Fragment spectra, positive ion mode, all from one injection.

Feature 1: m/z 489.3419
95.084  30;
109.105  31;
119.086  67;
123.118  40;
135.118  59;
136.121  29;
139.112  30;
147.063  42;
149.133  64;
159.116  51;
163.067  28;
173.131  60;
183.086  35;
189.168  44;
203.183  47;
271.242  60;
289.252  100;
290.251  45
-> Low-mass fragments fit 159.116 C12H15+, 149.133 C11H17+, 135.118 C10H15+, 123.118 C9H15+, 119.086 C9H11+. Retention time: 4.6 min.

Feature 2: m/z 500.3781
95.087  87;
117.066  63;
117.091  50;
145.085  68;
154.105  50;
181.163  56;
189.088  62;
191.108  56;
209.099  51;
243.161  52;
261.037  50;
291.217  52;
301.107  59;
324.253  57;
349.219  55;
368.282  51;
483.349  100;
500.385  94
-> Precursor loses NH3 to 483.349. Low-mass fragments fit 117.066 C4H9N2O2+, 95.087 C7H11+. Retention time: 4.6 min.

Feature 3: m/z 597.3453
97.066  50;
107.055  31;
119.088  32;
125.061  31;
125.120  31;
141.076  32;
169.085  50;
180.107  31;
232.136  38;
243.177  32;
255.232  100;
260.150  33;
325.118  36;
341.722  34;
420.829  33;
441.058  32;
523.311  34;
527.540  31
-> Low-mass fragments fit 97.066 C6H9O+. Retention time: 4.7 min.

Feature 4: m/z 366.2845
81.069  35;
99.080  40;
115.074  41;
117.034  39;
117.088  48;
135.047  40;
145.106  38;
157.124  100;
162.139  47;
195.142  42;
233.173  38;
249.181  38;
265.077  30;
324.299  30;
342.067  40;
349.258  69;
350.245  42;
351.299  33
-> Precursor loses NH3 to 349.258. Low-mass fragments fit 81.069 C6H9+. Retention time: 4.8 min.

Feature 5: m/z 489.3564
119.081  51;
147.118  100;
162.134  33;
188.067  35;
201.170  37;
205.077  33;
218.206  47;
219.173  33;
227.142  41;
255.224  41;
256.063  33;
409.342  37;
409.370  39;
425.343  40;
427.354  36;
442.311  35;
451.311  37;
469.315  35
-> Ion formula probably C30H49O5+. Much of the strong signal is not assigned to this ion. Retention time: 4.8 min.

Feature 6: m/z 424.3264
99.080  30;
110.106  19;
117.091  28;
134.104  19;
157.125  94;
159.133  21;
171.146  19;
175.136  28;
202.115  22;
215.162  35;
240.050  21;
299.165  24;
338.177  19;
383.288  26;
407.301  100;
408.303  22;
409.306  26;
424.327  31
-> Ion formula probably C21H46NO7+. This scan alone may not settle the call. Much of the strong signal is not assigned to this ion. Retention time: 5.2 min.

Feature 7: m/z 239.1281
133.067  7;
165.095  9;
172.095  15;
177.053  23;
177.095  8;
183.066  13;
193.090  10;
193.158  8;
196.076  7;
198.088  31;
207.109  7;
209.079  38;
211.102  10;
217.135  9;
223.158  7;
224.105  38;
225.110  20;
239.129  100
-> Ion formula probably C13H19O4+. Retention time: 5.2 min.

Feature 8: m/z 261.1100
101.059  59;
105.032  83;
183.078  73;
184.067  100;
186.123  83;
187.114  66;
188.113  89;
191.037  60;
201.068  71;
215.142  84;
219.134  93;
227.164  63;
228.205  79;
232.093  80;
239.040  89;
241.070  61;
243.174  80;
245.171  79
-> Ion formula probably C13H18NaO4+. This ion alone may not settle the call. Much of the strong signal is not assigned to this ion. Retention time: 5.3 min.

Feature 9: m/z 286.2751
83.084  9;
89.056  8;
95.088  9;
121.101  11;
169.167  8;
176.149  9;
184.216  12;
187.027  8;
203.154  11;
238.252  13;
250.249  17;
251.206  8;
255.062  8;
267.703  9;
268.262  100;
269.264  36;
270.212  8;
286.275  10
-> Ion C17H36NO2+, likely [M+H]+ of C17H35NO2; structure open. Retention time: 5.3 min.

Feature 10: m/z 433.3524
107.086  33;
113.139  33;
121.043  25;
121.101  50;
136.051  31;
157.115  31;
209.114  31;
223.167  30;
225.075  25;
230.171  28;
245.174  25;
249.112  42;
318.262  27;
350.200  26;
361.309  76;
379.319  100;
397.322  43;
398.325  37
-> Ion formula probably C24H49O6+. Much of the strong signal is not assigned to this ion. Retention time: 5.4 min.

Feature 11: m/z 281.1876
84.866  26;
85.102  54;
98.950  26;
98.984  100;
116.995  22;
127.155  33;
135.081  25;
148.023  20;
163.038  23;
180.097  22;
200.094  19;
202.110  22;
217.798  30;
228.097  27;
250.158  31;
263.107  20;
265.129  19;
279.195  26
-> Ion formula probably C13H30O4P+. Much of the strong signal is not assigned to this ion. Retention time: 5.5 min.

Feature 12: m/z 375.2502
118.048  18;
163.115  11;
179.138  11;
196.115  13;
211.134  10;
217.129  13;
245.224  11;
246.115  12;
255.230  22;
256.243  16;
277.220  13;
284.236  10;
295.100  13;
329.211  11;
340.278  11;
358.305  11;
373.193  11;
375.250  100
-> Ion formula probably C21H36NaO4+. This ion alone may not settle the call. Much of the strong signal is not assigned to this ion. Retention time: 5.6 min.

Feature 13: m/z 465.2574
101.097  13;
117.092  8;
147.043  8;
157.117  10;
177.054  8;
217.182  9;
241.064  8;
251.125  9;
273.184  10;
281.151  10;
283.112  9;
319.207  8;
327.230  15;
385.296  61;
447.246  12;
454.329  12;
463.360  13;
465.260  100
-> Precursor loses H2O to 447.246. Low-mass fragments fit 117.092 C6H13O2+, 101.097 C6H13O+. Retention time: 5.7 min.

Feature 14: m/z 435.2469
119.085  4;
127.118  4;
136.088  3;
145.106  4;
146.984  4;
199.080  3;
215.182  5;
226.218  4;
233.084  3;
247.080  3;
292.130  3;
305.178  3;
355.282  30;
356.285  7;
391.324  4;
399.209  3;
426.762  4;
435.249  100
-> Ion formula probably C19H41NaO7P+. This ion alone may not settle the call. Retention time: 5.9 min.

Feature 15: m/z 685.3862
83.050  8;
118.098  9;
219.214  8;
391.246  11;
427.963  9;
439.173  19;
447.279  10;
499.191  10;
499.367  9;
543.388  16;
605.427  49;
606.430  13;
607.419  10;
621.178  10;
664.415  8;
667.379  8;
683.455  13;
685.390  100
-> Precursor loses SO3 to 605.427. Low-mass fragments fit 118.098 C4H12N3O+, 83.050 C5H7O+. Retention time: 6.0 min.

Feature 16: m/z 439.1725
112.093  7;
119.085  8 C9H11+;
125.004  8;
147.081  7 C10H11O+;
175.145  8;
197.135  7;
201.050  15;
209.134  7 C16H17+;
216.076  100 C11H13NaO3+•;
217.079  31;
237.228  7;
249.219  7;
260.171  9;
404.334  7;
423.278  7;
423.725  8;
437.332  8;
439.171  73 C23H28NaO7+ precursor
-> Ion C23H28NaO7+, likely [M+Na]+ of C23H28O7; structure open. Confidence 0.82. Retention time: 6.0 min.
Possible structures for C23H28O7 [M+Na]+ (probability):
C=CCc1cc(OC)c(OC(C)C(O)c2ccc(OC(C)=O)c(OC)c2)c(OC)c1 (in silico) 0.13
C=CCc1cc(OC)c(OC(C)C(=O)c2cc(OC)c(OC)c(OC)c2)c(OC)c1 0.06
CC=Cc1cc(OC)c(OC(C)C(=O)c2cc(OC)c(OC)c(OC)c2)c(OC)c1 0.06
other 0.75

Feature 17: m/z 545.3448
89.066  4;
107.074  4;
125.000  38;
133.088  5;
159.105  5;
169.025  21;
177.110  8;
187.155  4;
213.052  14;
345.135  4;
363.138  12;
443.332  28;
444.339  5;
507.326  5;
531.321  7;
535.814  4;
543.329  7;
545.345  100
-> No annotation. Retention time: 6.1 min.

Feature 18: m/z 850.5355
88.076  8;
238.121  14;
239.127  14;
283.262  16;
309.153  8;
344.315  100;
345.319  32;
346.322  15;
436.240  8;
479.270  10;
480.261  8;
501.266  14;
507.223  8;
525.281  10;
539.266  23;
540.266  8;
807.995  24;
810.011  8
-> Low-mass fragments fit 88.076 C4H10NO+. Retention time: 6.1 min.

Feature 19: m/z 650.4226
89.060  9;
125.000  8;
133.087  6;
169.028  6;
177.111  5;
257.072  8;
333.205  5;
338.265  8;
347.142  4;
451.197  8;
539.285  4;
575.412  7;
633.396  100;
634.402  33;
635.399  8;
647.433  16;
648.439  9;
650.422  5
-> Precursor loses NH3 to 633.396. Low-mass fragments fit 89.060 C4H9O2+. Retention time: 6.2 min.

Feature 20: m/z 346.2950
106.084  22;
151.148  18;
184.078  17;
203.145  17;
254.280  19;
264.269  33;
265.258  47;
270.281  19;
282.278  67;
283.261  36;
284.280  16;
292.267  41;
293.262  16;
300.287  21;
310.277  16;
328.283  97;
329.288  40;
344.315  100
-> Ion formula probably C19H40NO4+. Much of the strong signal is not assigned to this ion. Retention time: 6.2 min.

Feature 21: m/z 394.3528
85.102  4 C6H13+;
89.060  11;
99.120  3;
113.130  2;
133.087  13;
151.098  6;
177.114  8;
195.123  23 C8H19O5+;
196.126  4;
230.154  5;
315.295  2;
333.297  10;
334.304  6;
377.326  100 C21H45O5+;
378.331  19;
379.328  2;
391.756  2;
394.356  2 C21H48NO5+ precursor
-> Ion formula probably C21H48NO5+. The call may need more than this one scan. Confidence 0.61. Retention time: 7.0 min.

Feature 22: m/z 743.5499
89.061  12 C4H9O2+;
97.101  5 C7H13+;
133.086  52 C6H13O3+;
134.090  8;
135.101  5 C6H15O3+;
141.163  5 C10H21+;
177.112  29 C8H17O4+;
221.139  12 C10H21O5+;
265.163  6 C12H25O6+;
285.281  4;
309.191  6 C14H29O7+;
325.213  4;
329.304  6 C20H41O3+;
547.328  4;
611.466  4;
685.502  6;
686.508  7;
743.549  100 C38H79O13+ precursor
-> Ion C38H79O13+, likely [M+H]+ of C38H78O13; structure open. Class: Organooxygen compounds. Confidence 0.76. Retention time: 7.0 min.
Possible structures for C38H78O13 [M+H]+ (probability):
CCCCCCCCCCCCCCOCCOCCOCCOCCOCCOCCOCCOCCOCCOCCOCCOCCO 0.26
other 0.74

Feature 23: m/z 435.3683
85.101  9 C6H13+;
89.061  25;
99.117  7 C7H15+;
113.133  4 C8H17+;
127.149  6 C9H19+;
133.087  48;
134.089  5;
141.166  4;
151.097  4 C6H15O4+;
177.112  16;
195.125  4;
221.138  6;
239.149  73 C10H23O6+;
240.152  6;
285.279  5 C18H37O2+;
329.306  3 C20H41O3+;
421.355  11 C23H49O6+;
435.368  100 C24H51O6+ precursor
-> [M+H]+ of C24H50O6; a weak lead is CCCCCCCCCCCCCCOCCOCCOCCOCCOCCO or something close to it. Class: Organooxygen compounds. Confidence 0.52. Retention time: 7.1 min.
Possible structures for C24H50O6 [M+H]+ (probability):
CCCCCCCCCCCCCCOCCOCCOCCOCCOCCO 0.28
other 0.72

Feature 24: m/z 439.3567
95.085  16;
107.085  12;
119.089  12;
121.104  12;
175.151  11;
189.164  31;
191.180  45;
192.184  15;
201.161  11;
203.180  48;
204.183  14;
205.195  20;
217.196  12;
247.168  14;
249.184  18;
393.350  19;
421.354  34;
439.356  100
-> The ion is C30H47O2+. Retention time: 7.4 min.

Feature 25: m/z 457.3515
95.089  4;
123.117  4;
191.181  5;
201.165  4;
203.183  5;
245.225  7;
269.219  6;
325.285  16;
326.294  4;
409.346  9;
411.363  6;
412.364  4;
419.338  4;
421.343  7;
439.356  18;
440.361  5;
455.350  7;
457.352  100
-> Precursor loses CH4S to 409.346. Low-mass fragments fit 123.117 C9H15+. Retention time: 7.4 min.

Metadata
Sample origin: Homo sapiens
MS platform: maXis
Preparation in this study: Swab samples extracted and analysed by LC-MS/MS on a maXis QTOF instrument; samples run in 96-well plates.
Sample metadata: material: skin of right hand
Data set: Amazon skin and environmental samples
